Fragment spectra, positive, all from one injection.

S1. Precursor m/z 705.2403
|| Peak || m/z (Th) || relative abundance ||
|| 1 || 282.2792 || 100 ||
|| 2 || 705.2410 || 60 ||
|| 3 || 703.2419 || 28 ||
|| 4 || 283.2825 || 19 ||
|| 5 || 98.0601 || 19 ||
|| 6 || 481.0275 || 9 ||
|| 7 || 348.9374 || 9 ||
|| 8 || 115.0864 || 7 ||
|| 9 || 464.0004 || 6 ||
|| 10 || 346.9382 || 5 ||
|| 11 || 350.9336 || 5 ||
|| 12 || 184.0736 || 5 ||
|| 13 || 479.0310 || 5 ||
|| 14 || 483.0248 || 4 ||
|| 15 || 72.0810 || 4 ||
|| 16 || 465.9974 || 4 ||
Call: Low-mass fragments fit 115.0864 C5H11N2O+, 98.0601 C5H8NO+. RT = 11.6 min

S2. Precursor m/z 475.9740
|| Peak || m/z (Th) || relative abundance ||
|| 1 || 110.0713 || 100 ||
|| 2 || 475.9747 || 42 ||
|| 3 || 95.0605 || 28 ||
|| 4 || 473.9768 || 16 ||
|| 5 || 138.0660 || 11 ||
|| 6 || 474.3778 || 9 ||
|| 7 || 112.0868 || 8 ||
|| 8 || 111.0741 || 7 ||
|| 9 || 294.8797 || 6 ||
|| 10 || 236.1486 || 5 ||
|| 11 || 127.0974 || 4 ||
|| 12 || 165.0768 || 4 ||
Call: Low-mass fragments fit 138.0660 C6H8N3O+, 112.0868 C5H10N3+, 110.0713 C5H8N3+, 95.0605 C5H7N2+. RT = 11.3 min

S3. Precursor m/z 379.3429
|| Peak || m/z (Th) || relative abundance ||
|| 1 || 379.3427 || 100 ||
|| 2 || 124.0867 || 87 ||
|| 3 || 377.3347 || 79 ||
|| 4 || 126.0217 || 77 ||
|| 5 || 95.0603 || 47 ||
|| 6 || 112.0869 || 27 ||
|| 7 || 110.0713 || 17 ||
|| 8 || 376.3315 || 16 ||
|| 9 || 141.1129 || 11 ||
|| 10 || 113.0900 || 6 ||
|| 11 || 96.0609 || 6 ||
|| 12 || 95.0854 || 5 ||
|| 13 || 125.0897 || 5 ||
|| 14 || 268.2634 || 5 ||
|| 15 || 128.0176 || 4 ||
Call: Low-mass fragments fit 141.1129 C6H13N4+, 124.0867 C6H10N3+, 112.0869 C5H10N3+, 110.0713 C5H8N3+, 95.0854 C7H11+, 95.0603 C5H7N2+. RT = 10.9 min

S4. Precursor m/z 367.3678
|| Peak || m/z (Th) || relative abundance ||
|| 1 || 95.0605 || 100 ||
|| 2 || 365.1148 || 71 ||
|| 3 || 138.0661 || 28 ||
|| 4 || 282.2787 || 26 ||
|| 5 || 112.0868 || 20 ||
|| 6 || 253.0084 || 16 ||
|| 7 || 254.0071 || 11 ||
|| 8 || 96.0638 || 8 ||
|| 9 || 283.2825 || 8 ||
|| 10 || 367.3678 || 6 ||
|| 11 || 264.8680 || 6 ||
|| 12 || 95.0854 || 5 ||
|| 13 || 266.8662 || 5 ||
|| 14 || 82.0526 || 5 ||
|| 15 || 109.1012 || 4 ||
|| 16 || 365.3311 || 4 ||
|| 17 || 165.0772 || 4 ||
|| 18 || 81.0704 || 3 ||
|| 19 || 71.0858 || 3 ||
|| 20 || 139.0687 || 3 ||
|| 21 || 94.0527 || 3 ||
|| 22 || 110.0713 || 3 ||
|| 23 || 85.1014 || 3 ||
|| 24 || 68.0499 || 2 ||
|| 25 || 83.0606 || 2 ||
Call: Low-mass fragments fit 138.0661 C6H8N3O+, 112.0868 C5H10N3+, 95.0854 C7H11+, 95.0605 C5H7N2+. RT = 11.7 min

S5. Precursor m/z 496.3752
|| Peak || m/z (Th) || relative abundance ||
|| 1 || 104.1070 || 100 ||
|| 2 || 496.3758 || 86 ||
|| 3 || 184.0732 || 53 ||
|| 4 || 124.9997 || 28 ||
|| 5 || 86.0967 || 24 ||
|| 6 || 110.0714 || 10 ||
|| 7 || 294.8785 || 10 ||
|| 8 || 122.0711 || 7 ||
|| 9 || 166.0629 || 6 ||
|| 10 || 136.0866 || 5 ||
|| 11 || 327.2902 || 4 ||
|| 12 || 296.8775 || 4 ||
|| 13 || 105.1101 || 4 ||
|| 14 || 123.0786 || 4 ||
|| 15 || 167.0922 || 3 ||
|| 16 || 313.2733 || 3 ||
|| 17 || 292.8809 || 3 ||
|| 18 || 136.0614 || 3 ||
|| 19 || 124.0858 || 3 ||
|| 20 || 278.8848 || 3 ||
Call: Likely the lipid LPC O-17:0 (C25H54NO6P, [M+H]+). Estimated probability 0.77. RT = 11.0 min.
Assigned peaks: 496.3758 precursor; 327.2902 C20H39O3+; 184.0732 C5H15NO4P+; 166.0629 C5H13NO3P+; 124.9997 C2H6O4P+; 104.1070 C5H14NO+; 86.0967 C5H12N+

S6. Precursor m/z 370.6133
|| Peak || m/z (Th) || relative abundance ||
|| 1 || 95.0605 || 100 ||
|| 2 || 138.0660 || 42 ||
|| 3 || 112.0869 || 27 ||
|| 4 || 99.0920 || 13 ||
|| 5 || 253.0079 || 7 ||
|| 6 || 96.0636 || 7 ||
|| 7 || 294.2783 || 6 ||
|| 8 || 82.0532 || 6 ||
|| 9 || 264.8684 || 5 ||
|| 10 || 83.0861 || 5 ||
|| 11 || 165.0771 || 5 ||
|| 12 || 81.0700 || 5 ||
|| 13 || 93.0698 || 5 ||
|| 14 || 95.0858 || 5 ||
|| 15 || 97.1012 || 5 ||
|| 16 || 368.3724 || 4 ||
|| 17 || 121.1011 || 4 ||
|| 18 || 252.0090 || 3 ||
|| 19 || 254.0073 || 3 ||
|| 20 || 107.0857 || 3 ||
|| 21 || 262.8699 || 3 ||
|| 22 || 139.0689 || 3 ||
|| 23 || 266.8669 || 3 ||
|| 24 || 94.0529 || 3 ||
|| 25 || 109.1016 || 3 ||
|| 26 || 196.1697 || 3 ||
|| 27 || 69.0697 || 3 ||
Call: Low-mass fragments fit 138.0660 C6H8N3O+, 112.0869 C5H10N3+, 99.0920 C5H11N2+, 95.0605 C5H7N2+, 83.0861 C6H11+. RT = 11.5 min

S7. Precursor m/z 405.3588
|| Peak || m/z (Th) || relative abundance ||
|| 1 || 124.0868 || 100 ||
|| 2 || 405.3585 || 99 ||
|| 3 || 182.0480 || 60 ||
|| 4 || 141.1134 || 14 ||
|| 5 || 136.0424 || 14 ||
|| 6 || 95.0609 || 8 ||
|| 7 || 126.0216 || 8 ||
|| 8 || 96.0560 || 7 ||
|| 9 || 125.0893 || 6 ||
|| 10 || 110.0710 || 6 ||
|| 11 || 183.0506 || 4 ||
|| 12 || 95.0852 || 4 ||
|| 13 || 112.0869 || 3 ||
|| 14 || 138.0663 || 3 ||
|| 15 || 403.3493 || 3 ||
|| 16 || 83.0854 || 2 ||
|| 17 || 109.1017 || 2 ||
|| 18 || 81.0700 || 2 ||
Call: Low-mass fragments fit 141.1134 C6H13N4+, 124.0868 C6H10N3+, 110.0710 C5H8N3+, 95.0609 C5H7N2+. RT = 11.6 min

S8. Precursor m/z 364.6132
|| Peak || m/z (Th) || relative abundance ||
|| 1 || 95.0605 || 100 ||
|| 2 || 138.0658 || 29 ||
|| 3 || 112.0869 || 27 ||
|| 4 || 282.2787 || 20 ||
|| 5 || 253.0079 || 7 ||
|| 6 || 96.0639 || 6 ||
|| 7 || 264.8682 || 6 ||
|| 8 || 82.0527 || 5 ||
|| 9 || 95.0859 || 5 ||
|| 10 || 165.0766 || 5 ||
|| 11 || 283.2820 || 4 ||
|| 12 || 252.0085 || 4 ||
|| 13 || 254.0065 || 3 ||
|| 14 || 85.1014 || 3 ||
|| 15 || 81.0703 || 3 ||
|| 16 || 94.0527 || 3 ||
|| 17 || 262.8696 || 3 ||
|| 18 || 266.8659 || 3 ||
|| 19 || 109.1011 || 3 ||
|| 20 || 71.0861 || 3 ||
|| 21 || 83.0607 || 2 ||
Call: Low-mass fragments fit 138.0658 C6H8N3O+, 112.0869 C5H10N3+, 95.0605 C5H7N2+. RT = 11.7 min

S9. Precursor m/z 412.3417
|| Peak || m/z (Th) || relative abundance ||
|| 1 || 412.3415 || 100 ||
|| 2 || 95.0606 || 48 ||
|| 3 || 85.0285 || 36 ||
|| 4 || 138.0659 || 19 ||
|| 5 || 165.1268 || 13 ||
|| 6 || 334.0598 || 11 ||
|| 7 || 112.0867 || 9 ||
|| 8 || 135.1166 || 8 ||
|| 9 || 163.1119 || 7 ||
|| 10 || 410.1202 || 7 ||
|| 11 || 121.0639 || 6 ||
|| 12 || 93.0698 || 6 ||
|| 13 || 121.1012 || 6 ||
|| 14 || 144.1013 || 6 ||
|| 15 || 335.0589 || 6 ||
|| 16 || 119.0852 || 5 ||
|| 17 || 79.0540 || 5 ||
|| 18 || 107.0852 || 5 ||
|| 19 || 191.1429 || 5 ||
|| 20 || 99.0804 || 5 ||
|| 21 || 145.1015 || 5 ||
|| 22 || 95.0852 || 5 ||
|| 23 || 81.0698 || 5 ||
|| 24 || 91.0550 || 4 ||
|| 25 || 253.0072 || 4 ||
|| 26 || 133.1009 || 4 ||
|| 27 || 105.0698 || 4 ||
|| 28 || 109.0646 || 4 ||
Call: Composition C24H46NO4+; not identified further. Class: Fatty Acyls. This scan alone may not settle the call. Estimated probability 0.96. RT = 11.2 min.
Assigned peaks: 412.3415 precursor; 191.1429 C13H19O+; 165.1268 C11H17O+; 163.1119 C11H15O+; 145.1015 C11H13+; 144.1013 C7H14NO2+; 135.1166 C10H15+; 133.1009 C10H13+; 121.1012 C9H13+; 121.0639 C8H9O+; 119.0852 C9H11+; 109.0646 C7H9O+; 107.0852 C8H11+; 105.0698 C8H9+; 99.0804 C6H11O+; 95.0852 C7H11+; 93.0698 C7H9+; 91.0550 C7H7+; 85.0285 C4H5O2+; 81.0698 C6H9+; 79.0540 C6H7+

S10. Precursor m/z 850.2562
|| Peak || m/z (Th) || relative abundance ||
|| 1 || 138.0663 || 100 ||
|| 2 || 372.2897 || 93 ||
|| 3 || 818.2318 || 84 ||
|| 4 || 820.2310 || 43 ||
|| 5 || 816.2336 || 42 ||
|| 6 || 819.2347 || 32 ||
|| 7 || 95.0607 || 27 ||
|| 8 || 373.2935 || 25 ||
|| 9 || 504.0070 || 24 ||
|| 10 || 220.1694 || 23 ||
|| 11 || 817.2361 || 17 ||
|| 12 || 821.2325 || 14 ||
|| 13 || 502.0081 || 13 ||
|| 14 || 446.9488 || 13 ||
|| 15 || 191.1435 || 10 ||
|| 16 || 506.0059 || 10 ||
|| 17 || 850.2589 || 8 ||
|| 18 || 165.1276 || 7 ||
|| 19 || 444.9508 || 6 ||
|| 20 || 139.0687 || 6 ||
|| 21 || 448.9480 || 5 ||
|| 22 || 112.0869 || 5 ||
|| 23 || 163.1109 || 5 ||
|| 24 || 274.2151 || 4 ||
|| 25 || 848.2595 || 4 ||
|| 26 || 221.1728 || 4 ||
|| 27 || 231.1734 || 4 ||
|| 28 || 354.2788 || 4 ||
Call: Losses from the precursor: CH4O to 818.2318. Low-mass fragments fit 165.1276 C11H17O+, 138.0663 C6H8N3O+, 112.0869 C5H10N3+, 95.0607 C5H7N2+. RT = 11.2 min

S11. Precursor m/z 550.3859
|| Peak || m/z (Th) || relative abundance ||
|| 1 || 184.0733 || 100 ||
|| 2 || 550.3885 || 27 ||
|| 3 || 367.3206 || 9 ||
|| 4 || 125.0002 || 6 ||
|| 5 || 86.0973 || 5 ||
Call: Likely formula C28H56NO7P ([M+H]+, ion C28H57NO7P+). Class: Glycerophospholipids. Estimated probability 0.91. RT = 11.8 min.
Assigned peaks: 550.3885 precursor; 367.3206 C23H43O3+; 184.0733 C5H15NO4P+; 125.0002 C2H6O4P+; 86.0973 C5H12N+

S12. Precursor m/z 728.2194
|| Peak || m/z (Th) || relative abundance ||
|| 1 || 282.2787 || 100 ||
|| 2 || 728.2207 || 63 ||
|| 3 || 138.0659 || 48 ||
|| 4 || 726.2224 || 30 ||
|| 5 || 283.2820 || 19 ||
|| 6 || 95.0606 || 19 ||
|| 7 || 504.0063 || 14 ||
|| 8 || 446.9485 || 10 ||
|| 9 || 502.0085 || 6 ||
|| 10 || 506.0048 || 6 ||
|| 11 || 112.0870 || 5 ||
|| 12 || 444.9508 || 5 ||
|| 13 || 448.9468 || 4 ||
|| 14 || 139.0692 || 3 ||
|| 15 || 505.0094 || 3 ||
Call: Low-mass fragments fit 138.0659 C6H8N3O+, 95.0606 C5H7N2+. RT = 11.7 min

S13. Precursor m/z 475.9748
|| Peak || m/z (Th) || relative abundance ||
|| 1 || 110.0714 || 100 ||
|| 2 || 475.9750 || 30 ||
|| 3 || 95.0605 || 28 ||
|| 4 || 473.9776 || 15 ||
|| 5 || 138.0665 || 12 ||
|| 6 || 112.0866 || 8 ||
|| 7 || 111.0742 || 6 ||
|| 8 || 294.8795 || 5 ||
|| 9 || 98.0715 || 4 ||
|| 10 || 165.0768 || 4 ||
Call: Low-mass fragments fit 112.0866 C5H10N3+, 110.0714 C5H8N3+, 95.0605 C5H7N2+. RT = 11.8 min

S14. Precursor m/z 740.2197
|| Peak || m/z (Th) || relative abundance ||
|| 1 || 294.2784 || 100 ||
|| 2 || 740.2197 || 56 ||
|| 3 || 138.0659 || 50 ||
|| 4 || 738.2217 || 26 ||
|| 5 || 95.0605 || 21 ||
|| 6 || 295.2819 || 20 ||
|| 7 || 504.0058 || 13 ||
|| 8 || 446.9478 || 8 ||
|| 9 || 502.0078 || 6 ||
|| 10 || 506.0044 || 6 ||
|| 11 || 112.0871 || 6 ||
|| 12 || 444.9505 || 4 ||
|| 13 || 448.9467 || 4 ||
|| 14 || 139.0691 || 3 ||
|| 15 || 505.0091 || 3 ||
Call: Low-mass fragments fit 138.0659 C6H8N3O+, 112.0871 C5H10N3+, 95.0605 C5H7N2+. RT = 11.6 min

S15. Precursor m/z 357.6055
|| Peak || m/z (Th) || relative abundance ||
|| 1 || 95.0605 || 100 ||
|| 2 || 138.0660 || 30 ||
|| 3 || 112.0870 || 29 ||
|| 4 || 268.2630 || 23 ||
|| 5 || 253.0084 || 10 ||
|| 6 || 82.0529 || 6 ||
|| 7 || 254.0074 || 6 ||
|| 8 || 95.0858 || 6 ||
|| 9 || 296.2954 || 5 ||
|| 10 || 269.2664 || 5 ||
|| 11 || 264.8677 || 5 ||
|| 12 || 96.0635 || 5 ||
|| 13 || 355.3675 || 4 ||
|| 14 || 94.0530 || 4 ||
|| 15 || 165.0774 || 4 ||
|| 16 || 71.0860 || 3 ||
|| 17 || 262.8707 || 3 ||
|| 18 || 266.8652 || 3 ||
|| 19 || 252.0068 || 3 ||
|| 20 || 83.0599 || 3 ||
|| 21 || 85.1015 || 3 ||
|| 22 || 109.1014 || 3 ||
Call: Low-mass fragments fit 138.0660 C6H8N3O+, 112.0870 C5H10N3+, 95.0858 C7H11+, 95.0605 C5H7N2+. RT = 11.1 min

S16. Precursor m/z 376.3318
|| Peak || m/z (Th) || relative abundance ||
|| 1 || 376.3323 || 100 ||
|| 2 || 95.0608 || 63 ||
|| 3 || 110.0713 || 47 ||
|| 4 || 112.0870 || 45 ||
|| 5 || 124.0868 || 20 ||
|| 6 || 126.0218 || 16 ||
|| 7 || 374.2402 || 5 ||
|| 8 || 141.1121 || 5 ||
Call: Tentatively the lipid FA 18:1 amide of histamine (C23H41N3O, [M+H]+). Estimated probability 0.62. RT = 11.2 min.
Assigned peaks: 376.3323 precursor; 124.0868 C6H10N3+; 112.0870 C5H10N3+; 110.0713 C5H8N3+; 95.0608 C5H7N2+

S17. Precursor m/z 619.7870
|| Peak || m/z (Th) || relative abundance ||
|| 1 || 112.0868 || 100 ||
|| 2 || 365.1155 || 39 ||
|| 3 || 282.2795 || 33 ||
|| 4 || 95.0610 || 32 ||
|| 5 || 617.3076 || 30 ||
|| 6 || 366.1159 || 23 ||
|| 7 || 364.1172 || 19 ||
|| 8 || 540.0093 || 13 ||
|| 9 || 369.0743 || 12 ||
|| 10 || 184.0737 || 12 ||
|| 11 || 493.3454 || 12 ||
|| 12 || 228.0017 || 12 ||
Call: Low-mass fragments fit 112.0868 C5H10N3+, 95.0610 C5H7N2+. RT = 11.7 min

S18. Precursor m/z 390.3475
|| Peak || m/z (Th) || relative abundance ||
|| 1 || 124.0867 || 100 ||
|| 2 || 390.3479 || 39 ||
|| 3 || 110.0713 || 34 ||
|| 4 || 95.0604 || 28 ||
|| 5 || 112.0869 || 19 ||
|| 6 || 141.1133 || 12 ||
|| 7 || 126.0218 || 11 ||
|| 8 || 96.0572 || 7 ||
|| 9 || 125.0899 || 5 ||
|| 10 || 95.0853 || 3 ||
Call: Likely histamine-C19:1, CCCCCCCCC=CCCCCCCCCC(=O)NCCc1ncc[nH]1 or a close isomer (C24H43N3O, [M+H]+). Estimated probability 0.72. RT = 11.4 min.
Assigned peaks: 390.3479 precursor; 124.0867 C6H10N3+; 112.0869 C5H10N3+; 110.0713 C5H8N3+; 95.0604 C5H7N2+
Ranked candidates: histamine-C19:1, CCCCCCCCC=CCCCCCCCCC(=O)NCCc1ncc[nH]1 as [M+H]+: 0.39; 3-(1H-imidazol-5-yl)-2-(octadecylamino)propanoic acid, CCCCCCCCCCCCCCCCCCNC(Cc1cnc[nH]1)C(=O)O as [M+H-H2O]+: 0.03; something else: 0.58

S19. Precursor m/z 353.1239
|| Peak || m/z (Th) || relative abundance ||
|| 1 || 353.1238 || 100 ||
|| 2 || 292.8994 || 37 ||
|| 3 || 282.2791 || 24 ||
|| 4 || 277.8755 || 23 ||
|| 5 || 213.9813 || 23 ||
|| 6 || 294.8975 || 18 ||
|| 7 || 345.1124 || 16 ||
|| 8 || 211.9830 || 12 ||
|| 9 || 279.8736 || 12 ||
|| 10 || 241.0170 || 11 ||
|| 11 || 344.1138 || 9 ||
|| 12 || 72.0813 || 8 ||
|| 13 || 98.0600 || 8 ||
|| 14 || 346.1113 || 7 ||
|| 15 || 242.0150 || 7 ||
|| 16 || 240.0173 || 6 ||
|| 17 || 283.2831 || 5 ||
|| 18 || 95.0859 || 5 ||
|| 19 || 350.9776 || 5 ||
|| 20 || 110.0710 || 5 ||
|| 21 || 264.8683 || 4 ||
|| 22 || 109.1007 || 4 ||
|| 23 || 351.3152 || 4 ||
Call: Low-mass fragments fit 110.0710 C5H8N3+, 109.1007 C8H13+, 95.0859 C7H11+, 72.0813 C4H10N+. RT = 11.6 min

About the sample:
Sample origin: Verongula (sponge)
Study design: Marine sponges of many genera from several tropical locations were profiled by LC-MS/MS to study bromotyrosine alkaloids and their link to the microbiome. The design is observational, comparing sponge genera, with technical replicate injections per specimen.
Material: frozen sponge tissue
Setting: Florida Keys
Extract: dichloromethane-methanol (1:1)
Method: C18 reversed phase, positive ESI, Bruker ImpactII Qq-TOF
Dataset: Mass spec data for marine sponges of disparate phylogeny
Tags: Marine sponge, Natural products
